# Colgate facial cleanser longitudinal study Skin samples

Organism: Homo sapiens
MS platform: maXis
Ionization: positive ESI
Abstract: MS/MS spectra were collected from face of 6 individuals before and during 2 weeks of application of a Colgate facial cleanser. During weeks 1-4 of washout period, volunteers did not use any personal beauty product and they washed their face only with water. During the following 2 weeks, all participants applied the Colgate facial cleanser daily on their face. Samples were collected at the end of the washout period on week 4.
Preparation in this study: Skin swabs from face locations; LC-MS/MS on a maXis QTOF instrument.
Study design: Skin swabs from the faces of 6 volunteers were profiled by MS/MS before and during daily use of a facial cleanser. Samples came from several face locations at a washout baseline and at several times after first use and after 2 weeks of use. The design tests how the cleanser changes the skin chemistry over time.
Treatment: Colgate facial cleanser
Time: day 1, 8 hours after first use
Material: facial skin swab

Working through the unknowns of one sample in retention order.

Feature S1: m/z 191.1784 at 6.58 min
191.178:100[precursor] 186.955:5 168.949:1 164.149:2 155.178:2 150.941:1 150.135:4 149.129:5 135.122:2 122.105:2 121.100:10[C9H13+ (C5H10 lost)] 109.101:18[C8H13+ (C6H10 lost)] 107.084:15[C8H11+ (C6H12 lost)] 97.103:2 95.083:2 93.074:2 82.072:2
Assignment: Composition C14H23+; not identified further. A better scan would help confirm this.

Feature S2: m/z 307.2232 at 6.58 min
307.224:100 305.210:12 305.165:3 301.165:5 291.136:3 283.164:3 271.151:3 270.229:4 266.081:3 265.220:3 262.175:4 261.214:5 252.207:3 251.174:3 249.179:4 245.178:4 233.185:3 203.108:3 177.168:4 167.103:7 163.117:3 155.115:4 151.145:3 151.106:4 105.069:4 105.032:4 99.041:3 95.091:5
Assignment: Tentative composition C17H32NaO3+. This ion alone may not settle the call.

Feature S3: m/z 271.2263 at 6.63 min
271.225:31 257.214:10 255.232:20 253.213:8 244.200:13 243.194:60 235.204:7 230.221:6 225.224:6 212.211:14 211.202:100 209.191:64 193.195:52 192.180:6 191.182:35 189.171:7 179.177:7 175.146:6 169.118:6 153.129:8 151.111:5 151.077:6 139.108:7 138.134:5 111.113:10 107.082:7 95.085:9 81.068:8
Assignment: Composition C16H31O3+; not identified further.

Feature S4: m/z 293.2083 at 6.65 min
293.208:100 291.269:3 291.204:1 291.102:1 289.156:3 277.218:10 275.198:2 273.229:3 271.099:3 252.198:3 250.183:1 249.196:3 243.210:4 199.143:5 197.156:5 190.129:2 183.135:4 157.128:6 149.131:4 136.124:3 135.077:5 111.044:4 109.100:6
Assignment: Tentative composition C18H29O3+. A better scan would help confirm this.

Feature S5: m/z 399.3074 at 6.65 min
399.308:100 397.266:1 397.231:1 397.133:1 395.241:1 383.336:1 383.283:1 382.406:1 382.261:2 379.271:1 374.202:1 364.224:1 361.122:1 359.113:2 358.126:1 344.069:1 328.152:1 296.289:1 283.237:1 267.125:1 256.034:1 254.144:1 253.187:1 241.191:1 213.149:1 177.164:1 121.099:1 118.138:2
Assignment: Composition C21H44NaO5+; not identified further. This ion alone may not settle the call.

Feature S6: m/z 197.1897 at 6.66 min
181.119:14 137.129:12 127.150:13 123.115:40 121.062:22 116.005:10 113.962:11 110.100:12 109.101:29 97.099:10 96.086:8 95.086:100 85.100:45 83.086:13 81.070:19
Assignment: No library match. No confident formula. Low-mass fragments fit 109.101 C8H13+, 95.086 C7H11+, 85.100 C6H13+, 83.086 C6H11+, 81.070 C6H9+.

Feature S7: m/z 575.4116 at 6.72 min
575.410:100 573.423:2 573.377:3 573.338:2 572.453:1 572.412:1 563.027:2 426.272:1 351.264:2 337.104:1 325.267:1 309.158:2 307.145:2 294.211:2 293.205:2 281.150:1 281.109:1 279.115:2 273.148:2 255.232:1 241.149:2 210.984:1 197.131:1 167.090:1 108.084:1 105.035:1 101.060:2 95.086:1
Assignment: Tentative composition C29H60NaO9+. This ion alone may not settle the call.

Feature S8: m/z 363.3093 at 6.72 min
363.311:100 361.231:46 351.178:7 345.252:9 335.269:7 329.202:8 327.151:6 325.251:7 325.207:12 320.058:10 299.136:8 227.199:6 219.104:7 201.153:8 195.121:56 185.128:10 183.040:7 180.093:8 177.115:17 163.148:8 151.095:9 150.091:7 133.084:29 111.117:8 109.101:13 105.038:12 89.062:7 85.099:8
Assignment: Tentatively 3,6,9,12-Tetraoxatetracosan-1-ol, CCCCCCCCCCCCOCCOCCOCCOCCO or a related isomer (C20H42O5, [M+H]+).

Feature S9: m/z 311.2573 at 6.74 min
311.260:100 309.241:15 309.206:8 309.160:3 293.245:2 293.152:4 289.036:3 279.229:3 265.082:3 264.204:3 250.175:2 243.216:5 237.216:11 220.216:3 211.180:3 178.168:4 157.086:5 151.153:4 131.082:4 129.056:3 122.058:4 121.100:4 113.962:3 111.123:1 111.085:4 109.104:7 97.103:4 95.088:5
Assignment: Tentative composition C19H35O3+.

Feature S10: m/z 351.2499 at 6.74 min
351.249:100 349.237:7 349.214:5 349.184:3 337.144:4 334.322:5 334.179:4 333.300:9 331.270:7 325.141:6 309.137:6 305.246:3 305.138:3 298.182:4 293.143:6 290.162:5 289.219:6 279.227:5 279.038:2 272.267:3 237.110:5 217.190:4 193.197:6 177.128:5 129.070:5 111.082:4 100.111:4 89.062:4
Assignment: Composition C19H36NaO4+; not identified further. This ion alone may not settle the call.

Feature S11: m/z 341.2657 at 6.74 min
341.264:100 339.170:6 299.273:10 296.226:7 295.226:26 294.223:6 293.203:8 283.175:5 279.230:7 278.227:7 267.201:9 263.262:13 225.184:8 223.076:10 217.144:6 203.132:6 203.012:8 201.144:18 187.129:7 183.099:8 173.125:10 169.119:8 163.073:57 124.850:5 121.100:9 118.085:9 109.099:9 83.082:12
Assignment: Tentative composition C20H37O4+. A better scan would help confirm this.

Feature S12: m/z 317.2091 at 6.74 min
317.206:100[precursor] 315.250:9 301.248:6 299.258:10 288.221:7 275.196:9[C16H28NaO2+ (C2H2O lost)] 242.224:10 219.067:6 213.160:13 160.964:4 158.032:7 149.057:37[C7H10NaO2+ (C11H20O lost)] 133.092:11 121.063:15[C8H9O+ (C10H21NaO2 lost)]
Assignment: Tentative composition C18H30NaO3+. This ion alone may not settle the call.

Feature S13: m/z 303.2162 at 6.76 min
301.295:16 285.225:5 269.248:5 267.156:4 263.202:8 259.203:6 259.127:4 255.083:3 242.247:3 237.213:5 227.030:4 202.157:4 201.144:24 189.157:4 171.116:4 146.087:25 145.086:100[C7H13O3+ (C9H18O2 lost)] 123.119:6 89.022:22[C3H5O3+]
Assignment: Tentative composition C16H31O5+. A better scan would help confirm this.

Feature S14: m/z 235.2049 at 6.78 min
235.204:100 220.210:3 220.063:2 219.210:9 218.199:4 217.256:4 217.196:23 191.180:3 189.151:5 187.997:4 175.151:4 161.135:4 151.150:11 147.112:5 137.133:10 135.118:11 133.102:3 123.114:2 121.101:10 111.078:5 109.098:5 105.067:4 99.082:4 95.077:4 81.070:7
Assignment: Composition C16H27O+; not identified further.

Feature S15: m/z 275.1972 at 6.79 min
275.199:100[precursor] 257.085:5 189.167:6 185.131:7 177.191:5 163.149:13[C12H19+ (C4H9NaO2 lost)] 153.089:6[C7H14NaO2+ (C9H14 lost)] 149.131:7[C11H17+ (C5H11NaO2 lost)]
Assignment: Tentative composition C16H28NaO2+.
Ranked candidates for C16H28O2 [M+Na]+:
- 0.26 CC1(C)CCCC2(C)C1CCC1(C)OC(O)CC12
- 0.74 not listed

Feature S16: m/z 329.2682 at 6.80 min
329.267:21[precursor] 327.380:13 312.260:8 311.257:35[C19H35O3+ (H2O lost)] 255.231:24[C16H31O2+ (C3H6O2 lost)] 238.225:13 237.221:100[C16H29O+ (C3H8O3 lost)] 220.212:6 219.210:38[C16H27+ (C3H10O4 lost)] 185.154:4 137.134:4 135.115:9[C10H15+ (C9H22O4 lost)] 123.118:4[C9H15+] 121.099:14 118.085:3 109.101:5[C8H13+] 107.086:9[C8H11+] 97.101:3 95.086:4[C7H11+] 93.067:4
Assignment: Likely the lipid MG 16:1 (C19H36O4, [M+H]+).

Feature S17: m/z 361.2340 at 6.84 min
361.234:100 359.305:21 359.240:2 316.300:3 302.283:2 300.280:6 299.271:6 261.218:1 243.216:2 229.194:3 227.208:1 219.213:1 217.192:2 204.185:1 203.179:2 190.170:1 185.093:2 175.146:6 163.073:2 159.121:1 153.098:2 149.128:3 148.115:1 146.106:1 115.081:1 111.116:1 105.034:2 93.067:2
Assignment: Tentative composition C20H34NaO4+. The call may need more than this one scan.

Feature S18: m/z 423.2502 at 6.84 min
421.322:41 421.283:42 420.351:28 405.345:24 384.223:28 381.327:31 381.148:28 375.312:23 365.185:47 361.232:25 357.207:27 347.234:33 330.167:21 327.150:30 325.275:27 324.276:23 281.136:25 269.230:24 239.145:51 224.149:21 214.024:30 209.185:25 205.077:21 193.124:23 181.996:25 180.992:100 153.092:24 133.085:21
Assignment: Tentative composition C20H40O7P+. A better scan would help confirm this.

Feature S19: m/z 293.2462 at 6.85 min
293.247:100[precursor] 261.221:18[C18H29O+ (CH4O lost)] 244.220:3 243.210:12[C18H27+ (CH6O2 lost)] 238.187:3 237.182:10 223.166:6 209.152:6[C13H21O2+ (C6H12 lost)] 191.144:6[C13H19O+ (C6H14O lost)] 187.145:5 179.182:4 179.139:3 177.164:5[C13H21+ (C6H12O2 lost)] 177.128:4 173.131:11 161.136:4 151.149:4[C11H19+ (C8H14O2 lost)] 149.094:2[C10H13O+ (C9H20O lost)] 137.133:10[C10H17+ (C9H16O2 lost)] 135.117:3[C10H15+ (C9H18O2 lost)] 131.084:4[C10H11+ (C9H22O2 lost)] 123.116:11[C9H15+ (C10H18O2 lost)] 113.096:3[C7H13O+ (C12H20O lost)] 109.101:15[C8H13+ (C11H20O2 lost)] 107.087:3 96.087:6 95.085:34[C7H11+ (C12H22O2 lost)] 81.068:5
Assignment: A weak lead: FA 18:3 methyl ester, C19H32O2, [M+H]+.
